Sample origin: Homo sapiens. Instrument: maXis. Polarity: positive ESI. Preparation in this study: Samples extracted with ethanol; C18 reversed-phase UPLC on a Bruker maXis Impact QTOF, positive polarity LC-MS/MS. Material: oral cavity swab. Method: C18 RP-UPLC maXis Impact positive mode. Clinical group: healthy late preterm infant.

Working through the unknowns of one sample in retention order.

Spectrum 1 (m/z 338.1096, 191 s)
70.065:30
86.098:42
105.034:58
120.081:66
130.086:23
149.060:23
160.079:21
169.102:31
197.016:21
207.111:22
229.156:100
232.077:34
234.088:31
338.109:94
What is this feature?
Small ions: 86.098 C5H12N+, 70.065 C4H8N+. Possible markers: 86.098 (leucine or isoleucine immonium), 70.065 (proline immonium). Tentative formulas, best first: C16H21ClN3OS+ (88% of fragment height). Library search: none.

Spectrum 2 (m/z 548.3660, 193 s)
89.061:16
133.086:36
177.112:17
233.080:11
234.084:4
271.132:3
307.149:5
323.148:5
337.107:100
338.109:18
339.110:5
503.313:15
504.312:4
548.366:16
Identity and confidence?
Ion formula probably C24H54NO12+. A better scan would help confirm this. Much of the strong signal is not assigned to this ion.

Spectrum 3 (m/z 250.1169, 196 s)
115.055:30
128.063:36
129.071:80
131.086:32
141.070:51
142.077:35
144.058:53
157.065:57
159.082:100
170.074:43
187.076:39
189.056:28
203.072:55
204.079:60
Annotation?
The ion is C14H17O4+. The selected precursor is its M+1 isotope peak.

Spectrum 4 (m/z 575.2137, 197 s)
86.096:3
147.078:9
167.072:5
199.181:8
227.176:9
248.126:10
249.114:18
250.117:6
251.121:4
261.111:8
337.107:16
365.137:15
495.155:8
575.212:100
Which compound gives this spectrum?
Small ions: 86.096 C5H12N+. Possible markers: 86.096 (leucine or isoleucine immonium). Formula: undetermined. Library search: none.

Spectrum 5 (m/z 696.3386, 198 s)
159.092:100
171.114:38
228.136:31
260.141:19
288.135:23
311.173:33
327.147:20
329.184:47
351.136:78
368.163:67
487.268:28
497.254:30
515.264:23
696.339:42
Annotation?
[M+H]+ of C34H45N7O9; a weak lead is CC(NC(=O)C(N)C(C)C)C(=O)NCC(=O)NC(C(=O)NC(Cc1c[nH]c2ccccc12)C(=O)NC(Cc1ccc(O)cc1)C(=O)O)C(C)O or something close to it. Class: Polypeptides.
Ranked candidates for C34H45N7O9 [M+H]+: CC(NC(=O)C(N)C(C)C)C(=O)NCC(=O)NC(C(=O)NC(Cc1c[nH]c2ccccc12)C(=O)NC(Cc1ccc(O)cc1)C(=O)O)C(C)O (0.41) | something else (0.59)
Assigned peaks: 159.092 C10H11N2+ | 171.114 C8H15N2O2+ | 228.136 C10H18N3O3+ | 260.141 C14H18N3O2+ | 288.135 C15H18N3O3+ | 696.339 C34H46N7O9+ (precursor)

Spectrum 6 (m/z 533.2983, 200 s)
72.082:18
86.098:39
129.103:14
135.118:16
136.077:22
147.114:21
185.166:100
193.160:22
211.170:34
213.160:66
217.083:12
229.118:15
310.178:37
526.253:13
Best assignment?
Ion formula probably C26H46NO8S+. The selected precursor is its M+1 isotope peak.

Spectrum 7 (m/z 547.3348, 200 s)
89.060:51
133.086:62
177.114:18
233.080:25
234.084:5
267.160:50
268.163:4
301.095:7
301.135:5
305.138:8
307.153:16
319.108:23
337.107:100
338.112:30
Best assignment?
The ion is C24H51O13+. Class: Organooxygen compounds. A better scan would help confirm this.
Assigned peaks: 89.060 C4H9O2+ | 133.086 C6H13O3+ | 177.114 C8H17O4+ | 233.080 C13H13O4+ | 267.160 C15H23O4+

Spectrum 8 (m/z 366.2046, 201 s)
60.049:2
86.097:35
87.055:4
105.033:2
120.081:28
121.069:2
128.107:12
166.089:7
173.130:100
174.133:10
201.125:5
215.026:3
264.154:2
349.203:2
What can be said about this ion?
Likely formula C18H27N3O5 ([M+H]+, ion C18H28N3O5+). A better scan would help confirm this.
Ranked candidates for C18H27N3O5 [M+H]+: Ser-Leu-Phe, CC(C)CC(NC(=O)C(N)CO)C(=O)NC(Cc1ccccc1)C(=O)O (0.17) | Ser-Ile-Phe, CCC(C)C(NC(=O)C(N)CO)C(=O)NC(Cc1ccccc1)C(=O)O (0.04) | Leu-Ser-Phe, CC(C)CC(N)C(=O)NC(CO)C(=O)NC(Cc1ccccc1)C(=O)O (0.03) | something else (0.76)
Assigned peaks: 86.097 C5H12N+ | 120.081 C8H10N+ | 128.107 C7H14NO+ | 166.089 C9H12NO2+ | 173.130 C8H17N2O2+ | 201.125 C9H17N2O3+

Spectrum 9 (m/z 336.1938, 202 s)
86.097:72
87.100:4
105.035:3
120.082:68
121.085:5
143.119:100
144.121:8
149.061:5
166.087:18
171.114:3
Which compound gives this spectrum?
[M+H]+ of C17H25N3O4; a weak lead is Gly-Leu-Phe, CC(C)CC(NC(=O)CN)C(=O)NC(Cc1ccccc1)C(=O)O or something close to it.
Ranked candidates for C17H25N3O4 [M+H]+: Gly-Ile-Phe, CCC(C)C(NC(=O)CN)C(=O)NC(Cc1ccccc1)C(=O)O (0.22) | Gly-Leu-Phe, CC(C)CC(NC(=O)CN)C(=O)NC(Cc1ccccc1)C(=O)O (0.19) | something else (0.59)
Assigned peaks: 86.097 C5H12N+ | 120.082 C8H10N+ | 143.119 C7H15N2O+ | 149.061 C9H9O2+ | 166.087 C9H12NO2+

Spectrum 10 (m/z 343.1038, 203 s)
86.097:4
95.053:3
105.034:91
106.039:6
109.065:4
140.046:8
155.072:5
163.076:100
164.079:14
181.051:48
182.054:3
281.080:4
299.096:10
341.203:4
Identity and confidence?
[M+H-H2O]+ of C15H20O10; a weak lead is COc1cc(C(=O)OCC2OC(O)C(O)C(O)C2O)cc(OC)c1O or something close to it. A better scan would help confirm this.
Ranked candidates for C15H20O10 [M+H-H2O]+: COc1cc(C(=O)OCC2OC(O)C(O)C(O)C2O)cc(OC)c1O (0.24) | Benzoic acid + 1O, 2MeO, O-Hex, COc1cc(C(=O)OC2OC(CO)C(O)C(O)C2O)cc(OC)c1O (0.07) | COc1cc(C(=O)OC2C(O)OC(CO)C(O)C2O)cc(OC)c1O (0.04) | COc1cc(C(=O)OC2C(O)C(O)OC(CO)C2O)cc(OC)c1O (in silico) (0.03) | something else (0.62)
Assigned peaks: 105.034 C7H5O+ | 155.072 C8H11O3+ | 163.076 C10H11O2+ | 181.051 C9H9O4+

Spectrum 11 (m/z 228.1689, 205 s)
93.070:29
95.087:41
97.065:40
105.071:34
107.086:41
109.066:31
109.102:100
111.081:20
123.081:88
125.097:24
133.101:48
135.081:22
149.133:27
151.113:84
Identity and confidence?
Likely formula C13H22O3 ([M+H]+, ion C13H23O3+). The selected precursor is its M+1 isotope peak.

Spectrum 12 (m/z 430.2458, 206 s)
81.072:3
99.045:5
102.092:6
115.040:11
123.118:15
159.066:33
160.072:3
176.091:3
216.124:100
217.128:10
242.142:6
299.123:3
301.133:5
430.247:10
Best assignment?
Likely COC(=O)CCC(=O)OCCN1C(C)(C)CC(OC(=O)CCC(=O)OC)CC1(C)C (C21H35NO8, [M+H]+). Class: Carboxylic acids and derivatives.
Ranked candidates for C21H35NO8 [M+H]+: COC(=O)CCC(=O)OCCN1C(C)(C)CC(OC(=O)CCC(=O)OC)CC1(C)C (0.78) | something else (0.22)
Assigned peaks: 99.045 C5H7O2+ | 102.092 C5H12NO+ | 115.040 C5H7O3+ (*C(=O)CCC(=O)OC) | 123.118 C9H15+ | 159.066 C7H11O4+ (*CCOC(=O)CCC(=O)OC) | 216.124 C10H18NO4+ | 242.142 C12H20NO4+ | 301.133 C14H21O7+ | 430.247 C21H36NO8+ (precursor)

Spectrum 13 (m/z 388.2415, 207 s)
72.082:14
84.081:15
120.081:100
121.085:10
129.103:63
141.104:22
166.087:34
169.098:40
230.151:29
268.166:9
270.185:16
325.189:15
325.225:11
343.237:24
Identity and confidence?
Small ions: 84.081 C5H10N+, 72.082 C4H10N+. Formula: undetermined. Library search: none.

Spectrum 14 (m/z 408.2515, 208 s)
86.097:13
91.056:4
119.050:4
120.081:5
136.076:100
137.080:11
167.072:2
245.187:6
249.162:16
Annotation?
[M+H]+ of C21H33N3O5; a weak lead is Tyr-Leu-Ile, CCC(C)C(NC(=O)C(CC(C)C)NC(=O)C(N)Cc1ccc(O)cc1)C(=O)O or something close to it.
Ranked candidates for C21H33N3O5 [M+H]+: Tyr-Leu-Leu, CC(C)CC(NC(=O)C(CC(C)C)NC(=O)C(N)Cc1ccc(O)cc1)C(=O)O (0.04) | Tyr-Leu-Ile, CCC(C)C(NC(=O)C(CC(C)C)NC(=O)C(N)Cc1ccc(O)cc1)C(=O)O (0.04) | Neurotensin 11-13, CCC(C)C(NC(=O)C(N)Cc1ccc(O)cc1)C(=O)NC(CC(C)C)C(=O)O (0.03) | Leu-Tyr-Ile, CCC(C)C(NC(=O)C(Cc1ccc(O)cc1)NC(=O)C(N)CC(C)C)C(=O)O (0.03) | something else (0.86)
Assigned peaks: 86.097 C5H12N+ | 120.081 C8H10N+ | 136.076 C8H10NO+ | 245.187 C12H25N2O3+ | 249.162 C14H21N2O2+

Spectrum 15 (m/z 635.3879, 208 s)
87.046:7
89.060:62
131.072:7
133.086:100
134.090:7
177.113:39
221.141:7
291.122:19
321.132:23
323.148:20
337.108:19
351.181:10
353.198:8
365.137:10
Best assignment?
Likely HO-PEG14-OH, OCCOCCOCCOCCOCCOCCOCCOCCOCCOCCOCCOCCOCCOCCO (C28H58O15, [M+H]+). Class: Organooxygen compounds.
Ranked candidates for C28H58O15 [M+H]+: HO-PEG14-OH, OCCOCCOCCOCCOCCOCCOCCOCCOCCOCCOCCOCCOCCOCCO (0.78) | something else (0.22)
Assigned peaks: 87.046 C4H7O2+ | 89.060 C4H9O2+ (*CCOCCO) | 131.072 C6H11O3+ | 133.086 C6H13O3+ (*CCOCCOCCO) | 177.113 C8H17O4+ (*CCOCCOCCOCCO) | 221.141 C10H21O5+ (*CCOCCOCCOCCOCCO) | 291.122 C16H19O5+

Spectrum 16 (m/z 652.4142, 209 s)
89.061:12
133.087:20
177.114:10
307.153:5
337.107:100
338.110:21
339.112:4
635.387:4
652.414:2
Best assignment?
Ion formula probably C28H62NO15+.

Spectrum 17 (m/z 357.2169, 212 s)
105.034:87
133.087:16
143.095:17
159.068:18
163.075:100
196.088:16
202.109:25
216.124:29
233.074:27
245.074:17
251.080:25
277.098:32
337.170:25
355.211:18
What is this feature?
Ion formula probably C16H29N4O5+. This spectrum alone may not be enough to confirm it.
Assigned peaks: 105.034 C7H5O+ | 133.087 C6H13O3+ | 159.068 C8H7N4+ | 163.075 C10H11O2+ | 196.088 C12H10N3+ | 202.109 C9H16NO4+ | 216.124 C10H18NO4+

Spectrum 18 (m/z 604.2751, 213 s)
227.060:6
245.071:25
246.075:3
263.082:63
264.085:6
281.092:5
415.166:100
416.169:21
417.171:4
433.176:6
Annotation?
Likely formula C30H39N5O7 ([M+Na]+, ion C30H39N5NaO7+). Another ion of the same compound would help confirm this.

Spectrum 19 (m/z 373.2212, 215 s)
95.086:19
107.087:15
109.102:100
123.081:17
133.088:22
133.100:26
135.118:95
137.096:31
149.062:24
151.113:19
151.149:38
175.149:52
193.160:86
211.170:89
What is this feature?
Likely formula C19H32O7 ([M+H]+, ion C19H33O7+). Class: Fatty Acyls.
Ranked candidates for C19H32O7 [M+H]+: CC1=CC(=O)CC(C)(C)C1CCC(C)OC1OC(CO)C(O)C(O)C1O (0.12) | something else (0.88)
Assigned peaks: 95.086 C7H11+ | 107.087 C8H11+ | 109.102 C8H13+ | 123.081 C8H11O+ | 133.088 C6H13O3+ | 133.100 C10H13+ | 135.118 C10H15+ | 137.096 C9H13O+ | 149.062 C9H9O2+ | 151.113 C10H15O+ | 151.149 C11H19+ | 175.149 C13H19+ | 193.160 C13H21O+ | 211.170 C13H23O2+

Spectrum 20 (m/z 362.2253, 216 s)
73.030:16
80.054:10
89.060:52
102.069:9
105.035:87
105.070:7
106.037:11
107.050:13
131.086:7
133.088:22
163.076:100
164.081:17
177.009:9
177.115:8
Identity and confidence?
Small ions: 89.060 C4H9O2+, 73.030 C3H5O2+. Possible markers: 89.060 (polyethylene glycol unit). Formula: undetermined. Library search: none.

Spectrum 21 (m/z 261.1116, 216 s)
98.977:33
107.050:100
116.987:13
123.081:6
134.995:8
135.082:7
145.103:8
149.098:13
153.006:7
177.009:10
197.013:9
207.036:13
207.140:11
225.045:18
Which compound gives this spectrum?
Ion formula probably C15H17O4+. A better scan would help confirm this.
Assigned peaks: 107.050 C7H7O+ | 123.081 C8H11O+ | 135.082 C9H11O+ | 145.103 C11H13+ | 149.098 C10H13O+

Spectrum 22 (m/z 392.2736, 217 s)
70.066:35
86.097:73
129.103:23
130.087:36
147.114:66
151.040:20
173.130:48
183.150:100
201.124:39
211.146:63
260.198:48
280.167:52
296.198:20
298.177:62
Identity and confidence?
Small ions: 86.097 C5H12N+, 70.066 C4H8N+. Possible markers: 86.097 (leucine or isoleucine immonium), 70.066 (proline immonium). Formula: undetermined. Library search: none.

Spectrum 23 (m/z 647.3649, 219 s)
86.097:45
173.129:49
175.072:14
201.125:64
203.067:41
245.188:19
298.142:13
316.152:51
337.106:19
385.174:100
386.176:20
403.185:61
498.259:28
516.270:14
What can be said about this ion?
[M+H]+ of C28H50N6O11; a weak lead is CCC(C)C(NC(=O)C(CC(=O)O)NC(=O)C(N)CO)C(=O)NC(CO)C(=O)NC(CC(C)C)C(=O)NC(CC(C)C)C(=O)O or something close to it.
Assigned peaks: 86.097 C5H12N+ | 173.129 C8H17N2O2+ | 201.125 C9H17N2O3+ | 245.188 C12H25N2O3+

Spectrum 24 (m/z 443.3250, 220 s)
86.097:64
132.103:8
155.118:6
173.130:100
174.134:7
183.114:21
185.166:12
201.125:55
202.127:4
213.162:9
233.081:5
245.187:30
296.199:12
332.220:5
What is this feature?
Likely formula C22H42N4O5 ([M+H]+, ion C22H43N4O5+). A better scan would help confirm this.
Assigned peaks: 86.097 C5H12N+ | 132.103 C6H14NO2+ | 155.118 C8H15N2O+ | 173.130 C8H17N2O2+ | 183.114 C9H15N2O2+ | 185.166 C10H21N2O+ | 201.125 C9H17N2O3+ | 213.162 C11H21N2O2+ | 245.187 C12H25N2O3+

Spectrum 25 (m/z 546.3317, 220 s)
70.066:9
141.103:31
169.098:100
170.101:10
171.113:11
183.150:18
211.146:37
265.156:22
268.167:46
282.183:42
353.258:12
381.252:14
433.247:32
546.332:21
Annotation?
[M+H]+ of C28H43N5O6; a weak lead is CCC(C)C(N)C(=O)N1CCCC1C(=O)NC(C)C(=O)NC(C(=O)NC(Cc1ccccc1)C(=O)O)C(C)C or something close to it. Class: Polypeptides.
Ranked candidates for C28H43N5O6 [M+H]+: CCC(C)C(N)C(=O)N1CCCC1C(=O)NC(C)C(=O)NC(C(=O)NC(Cc1ccccc1)C(=O)O)C(C)C (0.41) | CC(C)CC(N)C(=O)N1CCCC1C(=O)NC(C)C(=O)NC(C(=O)NC(Cc1ccccc1)C(=O)O)C(C)C (in silico) (0.04) | something else (0.55)
Assigned peaks: 70.066 C4H8N+ | 141.103 C7H13N2O+ | 169.098 C8H13N2O2+ | 171.113 C8H15N2O2+ | 183.150 C10H19N2O+ | 211.146 C11H19N2O2+ | 265.156 C14H21N2O3+ | 268.167 C13H22N3O3+ | 282.183 C14H24N3O3+ | 546.332 C28H44N5O6+ (precursor)

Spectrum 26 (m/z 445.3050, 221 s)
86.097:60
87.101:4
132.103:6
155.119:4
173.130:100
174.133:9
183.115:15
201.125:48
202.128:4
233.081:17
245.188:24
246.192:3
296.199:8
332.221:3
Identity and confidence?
Likely formula C21H40N4O6 ([M+H]+, ion C21H41N4O6+). A better scan would help confirm this.
Assigned peaks: 86.097 C5H12N+ | 132.103 C6H14NO2+ | 173.130 C8H17N2O2+ | 183.115 C9H15N2O2+ | 201.125 C9H17N2O3+ | 245.188 C12H25N2O3+

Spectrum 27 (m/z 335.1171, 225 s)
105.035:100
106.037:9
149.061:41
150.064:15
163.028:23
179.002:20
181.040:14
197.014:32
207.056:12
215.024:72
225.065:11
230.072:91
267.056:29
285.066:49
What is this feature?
Reads as metal adduct ion.

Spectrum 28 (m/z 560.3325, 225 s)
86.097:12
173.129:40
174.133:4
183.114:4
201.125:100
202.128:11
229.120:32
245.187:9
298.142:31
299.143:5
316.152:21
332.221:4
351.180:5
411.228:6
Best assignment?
Likely formula C25H45N5O9 ([M+H]+, ion C25H46N5O9+). Class: Carboxylic acids and derivatives. A better scan would help confirm this.
Assigned peaks: 86.097 C5H12N+ | 173.129 C8H17N2O2+ | 183.114 C9H15N2O2+ | 201.125 C9H17N2O3+ | 229.120 C10H17N2O4+ | 245.187 C12H25N2O3+ | 316.152 C13H22N3O6+

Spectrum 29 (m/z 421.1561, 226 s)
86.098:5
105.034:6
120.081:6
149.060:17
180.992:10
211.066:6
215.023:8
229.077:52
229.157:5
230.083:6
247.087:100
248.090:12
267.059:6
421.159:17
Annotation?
Small ions: 86.098 C5H12N+. Tentative formulas, best first: C19H25N4O5S+ (93% of fragment height). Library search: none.
